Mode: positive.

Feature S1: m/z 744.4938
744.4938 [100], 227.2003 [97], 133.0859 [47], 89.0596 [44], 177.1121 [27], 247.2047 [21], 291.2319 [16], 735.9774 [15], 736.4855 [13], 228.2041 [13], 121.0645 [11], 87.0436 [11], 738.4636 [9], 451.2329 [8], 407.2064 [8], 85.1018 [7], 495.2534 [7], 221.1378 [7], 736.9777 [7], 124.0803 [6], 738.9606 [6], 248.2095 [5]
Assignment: Small ions: 89.0596 C4H9O2+, 87.0436 C4H7O2+, 85.1018 C6H13+. Retention 372 s.

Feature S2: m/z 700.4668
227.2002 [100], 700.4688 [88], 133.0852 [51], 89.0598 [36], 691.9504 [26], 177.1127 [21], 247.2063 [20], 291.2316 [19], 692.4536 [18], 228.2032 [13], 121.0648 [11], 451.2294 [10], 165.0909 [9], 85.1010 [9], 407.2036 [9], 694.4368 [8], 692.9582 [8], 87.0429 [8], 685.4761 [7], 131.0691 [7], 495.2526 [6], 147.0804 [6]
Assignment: Small ions: 121.0648 C8H9O+, 89.0598 C4H9O2+, 85.1010 C6H13+. Retention 372 s.

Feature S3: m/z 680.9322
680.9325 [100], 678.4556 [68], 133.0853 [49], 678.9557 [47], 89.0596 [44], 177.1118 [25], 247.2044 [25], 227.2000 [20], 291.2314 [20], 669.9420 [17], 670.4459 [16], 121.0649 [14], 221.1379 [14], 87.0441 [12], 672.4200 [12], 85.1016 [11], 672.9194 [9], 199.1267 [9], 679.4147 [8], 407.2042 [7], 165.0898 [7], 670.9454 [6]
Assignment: Small ions: 121.0649 C8H9O+, 89.0596 C4H9O2+, 87.0441 C4H7O2+. Retention 373 s.

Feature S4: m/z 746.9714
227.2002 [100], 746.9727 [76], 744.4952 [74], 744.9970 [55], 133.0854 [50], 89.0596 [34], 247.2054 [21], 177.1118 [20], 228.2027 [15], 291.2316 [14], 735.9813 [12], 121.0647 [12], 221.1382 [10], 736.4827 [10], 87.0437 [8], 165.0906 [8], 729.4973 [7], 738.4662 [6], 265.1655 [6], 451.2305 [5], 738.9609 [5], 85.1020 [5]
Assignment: Small ions: 121.0647 C8H9O+, 89.0596 C4H9O2+, 87.0437 C4H7O2+. Retention 373 s.

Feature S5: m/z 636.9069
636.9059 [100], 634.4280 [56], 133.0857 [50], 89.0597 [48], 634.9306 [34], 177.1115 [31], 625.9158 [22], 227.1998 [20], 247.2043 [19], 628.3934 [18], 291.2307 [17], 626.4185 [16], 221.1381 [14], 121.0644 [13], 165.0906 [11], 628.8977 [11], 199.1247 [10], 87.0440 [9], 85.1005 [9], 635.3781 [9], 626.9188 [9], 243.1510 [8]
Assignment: Small ions: 89.0597 C4H9O2+, 87.0440 C4H7O2+, 85.1005 C6H13+. Retention 374 s.

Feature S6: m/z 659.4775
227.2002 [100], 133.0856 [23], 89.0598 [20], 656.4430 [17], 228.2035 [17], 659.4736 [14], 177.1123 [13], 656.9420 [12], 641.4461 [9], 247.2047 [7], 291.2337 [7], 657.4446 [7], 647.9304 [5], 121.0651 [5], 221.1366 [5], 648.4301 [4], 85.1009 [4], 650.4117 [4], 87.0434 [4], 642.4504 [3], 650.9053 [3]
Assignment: Small ions: 121.0651 C8H9O+, 89.0598 C4H9O2+. Retention 374 s.

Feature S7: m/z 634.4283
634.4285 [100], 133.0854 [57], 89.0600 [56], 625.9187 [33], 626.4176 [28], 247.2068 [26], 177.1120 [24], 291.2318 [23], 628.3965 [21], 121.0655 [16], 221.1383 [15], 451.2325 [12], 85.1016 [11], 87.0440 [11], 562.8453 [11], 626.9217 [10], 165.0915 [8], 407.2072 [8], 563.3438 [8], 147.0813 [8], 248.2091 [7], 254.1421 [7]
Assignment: Small ions: 89.0600 C4H9O2+, 87.0440 C4H7O2+, 85.1016 C6H13+. Retention 374 s.

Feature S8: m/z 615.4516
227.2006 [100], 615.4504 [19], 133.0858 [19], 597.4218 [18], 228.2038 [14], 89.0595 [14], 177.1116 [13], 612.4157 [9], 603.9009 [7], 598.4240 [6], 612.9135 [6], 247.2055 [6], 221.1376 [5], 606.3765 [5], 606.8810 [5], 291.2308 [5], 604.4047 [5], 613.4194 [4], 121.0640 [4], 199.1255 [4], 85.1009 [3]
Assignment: Small ions: 89.0595 C4H9O2+. Retention 375 s.

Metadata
Source: Homo sapiens
Instrument: maXis
Study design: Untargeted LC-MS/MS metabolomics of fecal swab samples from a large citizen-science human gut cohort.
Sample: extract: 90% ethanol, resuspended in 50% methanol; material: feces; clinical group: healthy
Data set: AmericanGut3K dataset
